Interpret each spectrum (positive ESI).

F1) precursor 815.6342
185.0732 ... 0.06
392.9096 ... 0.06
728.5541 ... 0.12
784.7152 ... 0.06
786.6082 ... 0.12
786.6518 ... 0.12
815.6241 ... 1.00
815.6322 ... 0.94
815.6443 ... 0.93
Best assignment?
Tentative composition C45H88N2O8P+. This scan alone may not settle the call. Retention 12.8 min.

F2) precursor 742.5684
184.0717 ... 0.10 <C5H15NO4P+>
544.5208 ... 0.03
646.1606 ... 0.03
656.5311 ... 0.03
679.2420 ... 0.03
742.5673 ... 0.90 <C42H81NO7P+ precursor>
742.5789 ... 1.00 <C42H81NO7P+ precursor>
What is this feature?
Likely formula C42H80NO7P ([M+H]+, ion C42H81NO7P+). Confidence 0.74. Retention 9.3 min.

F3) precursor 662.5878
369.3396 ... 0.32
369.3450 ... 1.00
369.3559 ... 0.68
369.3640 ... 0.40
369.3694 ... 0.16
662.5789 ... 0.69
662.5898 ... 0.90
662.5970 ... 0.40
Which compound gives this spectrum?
Composition C45H76NO2+; not identified further. Retention 15.4 min.

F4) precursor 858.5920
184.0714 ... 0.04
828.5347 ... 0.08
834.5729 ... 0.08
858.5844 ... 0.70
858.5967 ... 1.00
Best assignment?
Tentative composition C50H85NO8P+. Retention 8.8 min.

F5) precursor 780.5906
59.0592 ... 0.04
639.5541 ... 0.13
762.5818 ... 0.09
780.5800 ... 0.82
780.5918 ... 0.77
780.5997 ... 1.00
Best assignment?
Tentative composition C45H83NO7P+. Retention 12.9 min.

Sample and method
Organism: Homo sapiens
Preparation in this study: Plasma lipid extraction; UPLC (ACQUITY H-Class) coupled to TripleTOF 5600 mass spectrometer.
Sample metadata: clinical group: cervical cancer; material: plasma
Dataset: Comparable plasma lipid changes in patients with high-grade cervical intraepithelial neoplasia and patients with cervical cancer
